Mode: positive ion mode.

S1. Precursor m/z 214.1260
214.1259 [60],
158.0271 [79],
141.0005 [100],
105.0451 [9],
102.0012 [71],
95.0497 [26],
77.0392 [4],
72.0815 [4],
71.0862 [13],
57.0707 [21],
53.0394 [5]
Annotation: [M+H]+ of C11H19NOS, probably Octhilinone, CCCCCCCCn1sccc1=O. Eluted at 8.9 min.

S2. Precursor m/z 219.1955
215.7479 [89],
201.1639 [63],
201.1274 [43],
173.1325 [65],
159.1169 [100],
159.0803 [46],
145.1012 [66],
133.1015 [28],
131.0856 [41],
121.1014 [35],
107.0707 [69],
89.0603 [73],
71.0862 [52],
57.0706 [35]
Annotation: Likely formula C12H26O3 ([M+H]+, ion C12H27O3+). Eluted at 9.0 min.

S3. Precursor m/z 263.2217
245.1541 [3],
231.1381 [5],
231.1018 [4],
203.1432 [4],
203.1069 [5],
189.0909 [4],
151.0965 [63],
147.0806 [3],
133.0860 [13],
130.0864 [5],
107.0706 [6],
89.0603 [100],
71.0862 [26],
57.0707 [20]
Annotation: [M+H]+ of C14H30O4; a weak lead is 2-[2-(2-octoxyethoxy)ethoxy]ethanol, CCCCCCCCOCCOCCOCCO or something close to it. Likely class: Organooxygen compounds. Confidence 0.51. Eluted at 9.0 min.
Annotated peaks: 151.0965 C6H15O4+; 107.0706 C4H11O3+; 71.0862 C5H11+; 57.0707 C4H9+
Structure candidates for C14H30O4 [M+H]+, most likely first: 2-[2-(2-octoxyethoxy)ethoxy]ethanol, CCCCCCCCOCCOCCOCCO 37%; not listed 63%

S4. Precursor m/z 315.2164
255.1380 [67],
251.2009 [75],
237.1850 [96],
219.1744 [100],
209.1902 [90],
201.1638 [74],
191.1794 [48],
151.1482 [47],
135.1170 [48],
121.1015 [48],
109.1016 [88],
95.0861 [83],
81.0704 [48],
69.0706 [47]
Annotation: Likely formula C17H30O5 ([M+H]+, ion C17H31O5+). Confidence 0.88. Eluted at 9.0 min.
Annotated peaks: 251.2009 C16H27O2+; 237.1850 C15H25O2+; 219.1744 C15H23O+; 209.1902 C14H25O+; 201.1638 C15H21+; 191.1794 C14H23+; 151.1482 C11H19+; 135.1170 C10H15+; 121.1015 C9H13+; 109.1016 C8H13+; 95.0861 C7H11+; 81.0704 C6H9+; 69.0706 C5H9+

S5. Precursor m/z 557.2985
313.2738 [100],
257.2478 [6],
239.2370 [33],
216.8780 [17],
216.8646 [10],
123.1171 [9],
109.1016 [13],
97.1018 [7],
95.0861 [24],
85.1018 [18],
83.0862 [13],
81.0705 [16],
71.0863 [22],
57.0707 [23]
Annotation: Probably SQMG 16:0, C25H48O11S, as [M+H]+. Confidence 0.72. Eluted at 9.1 min.
Annotated peaks: 313.2738 C19H37O3+; 257.2478 C16H33O2+; 239.2370 C16H31O+; 123.1171 C9H15+; 109.1016 C8H13+; 97.1018 C7H13+; 95.0861 C7H11+; 85.1018 C6H13+; 83.0862 C6H11+; 81.0705 C6H9+; 71.0863 C5H11+; 57.0707 C4H9+

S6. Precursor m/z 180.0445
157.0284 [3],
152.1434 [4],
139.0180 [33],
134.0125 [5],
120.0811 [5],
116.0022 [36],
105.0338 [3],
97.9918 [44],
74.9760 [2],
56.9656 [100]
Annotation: Probably not a sample metabolite as such: calcium adduct ion, CaC6H10N3O+. Confidence 0.90. Eluted at 9.1 min.

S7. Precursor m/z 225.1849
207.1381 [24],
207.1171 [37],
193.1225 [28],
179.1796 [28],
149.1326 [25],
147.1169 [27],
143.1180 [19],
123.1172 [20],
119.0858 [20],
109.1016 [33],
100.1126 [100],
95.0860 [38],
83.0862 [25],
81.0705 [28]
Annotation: Composition C14H25O2+; not identified further. Confidence 0.96. Eluted at 9.2 min.
Annotated peaks: 179.1796 C13H23+; 149.1326 C11H17+; 147.1169 C11H15+; 123.1172 C9H15+; 119.0858 C9H11+; 109.1016 C8H13+; 95.0860 C7H11+; 83.0862 C6H11+; 81.0705 C6H9+

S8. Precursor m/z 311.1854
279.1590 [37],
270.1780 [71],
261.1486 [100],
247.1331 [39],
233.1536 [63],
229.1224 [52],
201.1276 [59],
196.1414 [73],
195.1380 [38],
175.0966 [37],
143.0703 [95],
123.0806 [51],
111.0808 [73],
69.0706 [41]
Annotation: Likely formula C17H26O5 ([M+H]+, ion C17H27O5+). Confidence 0.81. Eluted at 9.2 min.
Annotated peaks: 279.1590 C16H23O4+; 261.1486 C16H21O3+; 247.1331 C15H19O3+; 233.1536 C15H21O2+; 229.1224 C15H17O2+; 201.1276 C14H17O+; 195.1380 C12H19O2+; 175.0966 C8H15O4+; 143.0703 C7H11O3+; 123.0806 C8H11O+; 111.0808 C7H11O+; 69.0706 C5H9+

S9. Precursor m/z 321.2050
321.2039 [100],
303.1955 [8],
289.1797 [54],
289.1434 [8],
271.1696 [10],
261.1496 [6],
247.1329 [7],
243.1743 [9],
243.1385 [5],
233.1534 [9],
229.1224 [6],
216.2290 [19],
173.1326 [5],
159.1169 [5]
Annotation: Losses from the precursor: H2O to 303.1955, CH4O to 289.1797. Fragments with one fitting formula: 173.1326 C13H17+, 159.1169 C12H15+. Formula: undetermined. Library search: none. Eluted at 9.3 min.

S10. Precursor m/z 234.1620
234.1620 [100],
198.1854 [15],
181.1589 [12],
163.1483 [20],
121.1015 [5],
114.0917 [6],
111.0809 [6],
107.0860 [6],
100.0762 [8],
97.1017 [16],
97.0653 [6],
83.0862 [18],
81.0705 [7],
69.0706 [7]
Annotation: Best ion formula, uncertain: C12H25ClNO+. Confidence 0.79. Eluted at 9.3 min.
Annotated peaks: 234.1620 C12H25ClNO+ precursor; 198.1854 C12H24NO+; 121.1015 C9H13+; 114.0917 C6H12NO+; 111.0809 C7H11O+; 107.0860 C8H11+; 100.0762 C5H10NO+; 97.1017 C7H13+; 97.0653 C6H9O+; 83.0862 C6H11+; 81.0705 C6H9+; 69.0706 C5H9+

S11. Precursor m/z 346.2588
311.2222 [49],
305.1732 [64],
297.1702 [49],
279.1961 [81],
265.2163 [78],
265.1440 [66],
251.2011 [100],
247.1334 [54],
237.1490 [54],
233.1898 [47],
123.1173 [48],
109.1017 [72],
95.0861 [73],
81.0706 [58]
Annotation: Likely formula C18H32O5 ([M+NH4]+, ion C18H36NO5+). Confidence 0.86. Eluted at 9.3 min.
Annotated peaks: 311.2222 C18H31O4+; 279.1961 C17H27O3+; 265.2163 C17H29O2+; 251.2011 C16H27O2+; 233.1898 C16H25O+; 123.1173 C9H15+; 109.1017 C8H13+; 95.0861 C7H11+; 81.0706 C6H9+

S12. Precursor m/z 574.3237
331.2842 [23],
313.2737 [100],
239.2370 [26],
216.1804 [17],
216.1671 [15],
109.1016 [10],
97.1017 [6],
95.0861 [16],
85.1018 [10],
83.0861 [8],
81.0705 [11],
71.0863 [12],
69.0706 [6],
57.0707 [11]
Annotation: Tentatively the lipid SQMG 16:0 (C25H48O11S, [M+NH4]+). Confidence 0.57. Eluted at 9.3 min.
Annotated peaks: 331.2842 C19H39O4+; 313.2737 C19H37O3+; 239.2370 C16H31O+; 109.1016 C8H13+; 97.1017 C7H13+; 95.0861 C7H11+; 85.1018 C6H13+; 83.0861 C6H11+; 81.0705 C6H9+; 71.0863 C5H11+; 69.0706 C5H9+; 57.0707 C4H9+

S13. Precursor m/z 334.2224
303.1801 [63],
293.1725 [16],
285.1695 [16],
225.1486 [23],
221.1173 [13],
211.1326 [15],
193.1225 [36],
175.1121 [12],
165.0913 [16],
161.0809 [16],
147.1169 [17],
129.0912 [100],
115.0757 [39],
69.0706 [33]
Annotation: Likely formula C16H28O6 ([M+NH4]+, ion C16H32NO6+). Confidence 0.75. Eluted at 9.4 min.
Annotated peaks: 303.1801 C15H27O6+; 285.1695 C15H25O5+; 225.1486 C13H21O3+; 221.1173 C13H17O3+; 175.1121 C12H15O+; 165.0913 C10H13O2+; 161.0809 C7H13O4+; 147.1169 C11H15+; 129.0912 C7H13O2+; 115.0757 C6H11O2+; 69.0706 C5H9+

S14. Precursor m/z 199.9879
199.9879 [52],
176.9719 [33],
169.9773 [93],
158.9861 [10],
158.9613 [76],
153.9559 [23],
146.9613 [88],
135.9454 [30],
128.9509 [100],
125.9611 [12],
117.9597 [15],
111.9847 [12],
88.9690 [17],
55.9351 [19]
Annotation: Reads as inorganic or metal-containing ion. Confidence 0.80. Eluted at 9.5 min.

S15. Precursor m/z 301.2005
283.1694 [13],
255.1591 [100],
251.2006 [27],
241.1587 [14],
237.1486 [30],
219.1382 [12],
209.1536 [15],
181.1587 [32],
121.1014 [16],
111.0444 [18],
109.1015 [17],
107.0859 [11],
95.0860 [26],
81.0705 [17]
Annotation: Likely formula C16H28O5 ([M+H]+, ion C16H29O5+). Confidence 0.83. Eluted at 9.5 min.
Annotated peaks: 255.1591 C14H23O4+; 237.1486 C14H21O3+; 219.1382 C14H19O2+; 209.1536 C13H21O2+; 181.1587 C12H21O+; 121.1014 C9H13+; 111.0444 C6H7O2+; 109.1015 C8H13+; 107.0859 C8H11+; 95.0860 C7H11+; 81.0705 C6H9+

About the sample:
Source given for the study: environmental samples
Extract: PPL solid-phase extraction
Method: laboratory 8
Material: algae extract 15% in marine DOM
Data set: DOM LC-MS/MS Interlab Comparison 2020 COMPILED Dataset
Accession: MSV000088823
